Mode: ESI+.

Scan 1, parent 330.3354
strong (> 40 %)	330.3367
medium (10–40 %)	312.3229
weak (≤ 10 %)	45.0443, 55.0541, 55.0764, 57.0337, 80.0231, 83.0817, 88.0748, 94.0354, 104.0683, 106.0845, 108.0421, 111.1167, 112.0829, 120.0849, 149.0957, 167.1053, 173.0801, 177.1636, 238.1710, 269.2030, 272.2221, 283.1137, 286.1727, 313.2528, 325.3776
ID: Ion formula probably C20H44NO2+. RT = 133.8 min

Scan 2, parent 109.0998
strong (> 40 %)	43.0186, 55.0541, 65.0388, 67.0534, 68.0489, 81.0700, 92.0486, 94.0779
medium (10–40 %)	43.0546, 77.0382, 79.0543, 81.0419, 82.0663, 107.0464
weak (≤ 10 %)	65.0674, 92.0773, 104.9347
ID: Ion formula probably C8H13+. Estimated probability 0.75. RT = 133.8 min.
Annotated peaks: 43.0546 C3H7+ (loss of C5H6); 55.0541 C4H7+ (loss of C4H6); 65.0388 C5H5+ (loss of C3H8); 67.0534 C5H7+ (loss of C3H6); 79.0543 C6H7+ (loss of C2H6); 81.0700 C6H9+ (loss of C2H4)

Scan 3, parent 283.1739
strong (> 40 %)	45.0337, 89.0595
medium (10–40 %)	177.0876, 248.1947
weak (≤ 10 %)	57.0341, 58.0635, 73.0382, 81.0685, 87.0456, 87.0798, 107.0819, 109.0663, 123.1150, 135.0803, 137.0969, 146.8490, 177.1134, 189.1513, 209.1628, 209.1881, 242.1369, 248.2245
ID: Ion formula probably C12H27O7+. The call may need more than this one scan. Estimated probability 0.64. RT = 133.9 min.
Annotated peaks: 45.0337 C2H5O+; 57.0341 C3H5O+; 87.0798 C5H11O+; 89.0595 C4H9O2+
Possible structures for C12H26O7 [M+H]+ (probability): 0.47 Hexaethylene glycol, OCCOCCOCCOCCOCCOCCO; 0.53 none of these

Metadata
Species: Homo sapiens
MS platform: 6545 Q-TOF LC/MS
Dataset: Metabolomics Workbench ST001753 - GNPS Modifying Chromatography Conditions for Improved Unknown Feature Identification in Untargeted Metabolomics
